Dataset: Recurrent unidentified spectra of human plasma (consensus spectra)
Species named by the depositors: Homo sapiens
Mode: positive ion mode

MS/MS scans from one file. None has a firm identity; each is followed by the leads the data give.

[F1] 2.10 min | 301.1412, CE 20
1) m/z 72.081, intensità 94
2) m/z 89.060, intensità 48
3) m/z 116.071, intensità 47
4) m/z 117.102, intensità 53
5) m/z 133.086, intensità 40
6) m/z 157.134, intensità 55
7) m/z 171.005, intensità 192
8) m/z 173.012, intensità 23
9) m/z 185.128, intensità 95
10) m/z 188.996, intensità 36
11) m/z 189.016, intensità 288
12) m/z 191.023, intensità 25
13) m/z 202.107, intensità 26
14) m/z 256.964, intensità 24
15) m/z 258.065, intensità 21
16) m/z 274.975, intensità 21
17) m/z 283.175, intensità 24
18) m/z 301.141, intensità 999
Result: Likely formula C16H22O4 ([M+Na]+, ion C16H22NaO4+). Class: Benzene and substituted derivatives. Confidence 0.90.
Peak assignments: 189.016 = C8H6NaO4+ | 301.141 = C16H22NaO4+ (precursor)
Structure candidates for C16H22O4 [M+Na]+, most likely first: MEHP, CCCCC(CC)COC(=O)c1ccccc1C(=O)O: 0.22 | Octyl hydrogen phthalate, CCCCCCCCOC(=O)c1ccccc1C(=O)O: 0.17 | none of these: 0.61

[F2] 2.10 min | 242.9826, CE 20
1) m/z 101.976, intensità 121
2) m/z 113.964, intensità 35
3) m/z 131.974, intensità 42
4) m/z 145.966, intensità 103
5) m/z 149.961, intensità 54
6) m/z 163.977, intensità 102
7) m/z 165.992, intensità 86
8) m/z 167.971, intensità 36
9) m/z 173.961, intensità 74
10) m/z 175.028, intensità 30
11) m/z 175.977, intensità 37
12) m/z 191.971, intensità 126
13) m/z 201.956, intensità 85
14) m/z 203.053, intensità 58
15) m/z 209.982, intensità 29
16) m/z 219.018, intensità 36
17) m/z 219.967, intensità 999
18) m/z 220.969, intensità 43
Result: Likely inorganic or metal-containing ion. Confidence 0.80.

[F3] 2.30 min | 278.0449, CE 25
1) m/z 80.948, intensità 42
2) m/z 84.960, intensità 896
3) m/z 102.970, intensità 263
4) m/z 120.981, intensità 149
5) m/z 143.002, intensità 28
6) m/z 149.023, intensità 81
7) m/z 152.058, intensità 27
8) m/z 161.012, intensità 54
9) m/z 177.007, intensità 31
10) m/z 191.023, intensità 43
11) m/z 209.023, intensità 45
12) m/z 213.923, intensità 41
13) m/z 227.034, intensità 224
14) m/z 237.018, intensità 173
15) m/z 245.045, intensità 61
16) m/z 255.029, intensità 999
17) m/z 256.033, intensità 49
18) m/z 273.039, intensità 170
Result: Probably not a sample metabolite as such: calcium adduct ion, CaC10H12N3O4+. Confidence 0.55.

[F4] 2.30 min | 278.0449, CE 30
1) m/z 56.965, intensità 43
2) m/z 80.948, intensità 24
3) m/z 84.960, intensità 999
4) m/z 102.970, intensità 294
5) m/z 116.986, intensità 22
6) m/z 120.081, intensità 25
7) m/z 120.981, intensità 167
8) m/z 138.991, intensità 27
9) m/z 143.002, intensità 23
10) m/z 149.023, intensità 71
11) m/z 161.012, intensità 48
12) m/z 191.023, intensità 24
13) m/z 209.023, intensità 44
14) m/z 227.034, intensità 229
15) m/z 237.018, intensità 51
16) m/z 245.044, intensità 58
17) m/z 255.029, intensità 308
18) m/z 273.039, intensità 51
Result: Probably not a sample metabolite as such: calcium adduct ion, CaC12H14O5+. Confidence 0.61.

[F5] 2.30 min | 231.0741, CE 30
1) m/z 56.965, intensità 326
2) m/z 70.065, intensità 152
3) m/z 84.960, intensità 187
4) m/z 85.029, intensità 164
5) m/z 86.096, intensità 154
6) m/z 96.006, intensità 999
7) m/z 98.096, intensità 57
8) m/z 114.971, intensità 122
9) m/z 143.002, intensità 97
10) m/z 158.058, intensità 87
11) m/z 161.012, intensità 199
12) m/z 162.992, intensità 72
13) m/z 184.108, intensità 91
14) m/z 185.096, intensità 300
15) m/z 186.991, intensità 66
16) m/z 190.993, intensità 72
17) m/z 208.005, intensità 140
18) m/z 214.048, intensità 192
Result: [M+Na]+ of C10H12N2O3; a weak lead is Kynurenine, Nc1ccccc1C(=O)CC(N)C(=O)O or something close to it. Confidence 0.63.
Peak assignments: 70.065 = C4H8N+ | 85.029 = C4H5O2+ | 96.006 = C2H3NNaO2+ | 158.058 = C8H9NNaO+ | 214.048 = C10H9NNaO3+
Structure candidates for C10H12N2O3 [M+Na]+, most likely first: Kynurenine, Nc1ccccc1C(=O)CC(N)C(=O)O: 0.11 | none of these: 0.89

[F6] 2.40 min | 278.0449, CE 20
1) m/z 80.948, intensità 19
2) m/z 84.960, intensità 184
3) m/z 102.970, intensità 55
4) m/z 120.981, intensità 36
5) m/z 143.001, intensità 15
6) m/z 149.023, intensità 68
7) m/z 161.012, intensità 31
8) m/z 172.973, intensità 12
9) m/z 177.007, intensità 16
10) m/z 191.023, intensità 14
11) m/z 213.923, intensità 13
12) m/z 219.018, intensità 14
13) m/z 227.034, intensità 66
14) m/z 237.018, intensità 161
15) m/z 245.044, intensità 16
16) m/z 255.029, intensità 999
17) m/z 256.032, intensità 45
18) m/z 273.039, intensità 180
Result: Probably not a sample metabolite as such: calcium adduct ion, CaC10H12N3O4+. Confidence 0.55.

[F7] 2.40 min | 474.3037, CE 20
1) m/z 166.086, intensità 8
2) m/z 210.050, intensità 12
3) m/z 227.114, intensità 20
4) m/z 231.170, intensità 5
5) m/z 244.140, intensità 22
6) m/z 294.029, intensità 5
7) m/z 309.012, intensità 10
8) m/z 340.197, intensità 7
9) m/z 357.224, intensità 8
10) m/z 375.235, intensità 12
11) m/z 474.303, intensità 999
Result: Likely formula C20H39N7O6 ([M+H]+, ion C20H40N7O6+). Confidence 0.81.
Peak assignments: 166.086 = C9H12NO2+ | 210.050 = C8H8N3O4+ | 227.114 = C9H15N4O3+ | 231.170 = C11H23N2O3+ | 244.140 = C9H18N5O3+ | 340.197 = C15H26N5O4+ | 357.224 = C15H29N6O4+ | 375.235 = C15H31N6O5+ | 474.303 = C20H40N7O6+ (precursor)

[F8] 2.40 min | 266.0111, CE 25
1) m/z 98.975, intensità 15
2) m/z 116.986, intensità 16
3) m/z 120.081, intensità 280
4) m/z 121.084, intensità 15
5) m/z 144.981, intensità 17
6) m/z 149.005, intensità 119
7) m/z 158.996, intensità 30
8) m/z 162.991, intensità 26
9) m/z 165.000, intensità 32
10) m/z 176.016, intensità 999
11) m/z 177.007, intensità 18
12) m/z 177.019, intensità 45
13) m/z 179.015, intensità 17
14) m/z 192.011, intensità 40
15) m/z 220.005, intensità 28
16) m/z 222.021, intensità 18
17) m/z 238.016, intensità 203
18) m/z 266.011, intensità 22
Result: Probably not a sample metabolite as such: iron adduct ion, FeC10H12NO4+. This scan alone may not settle the call. Confidence 0.72.
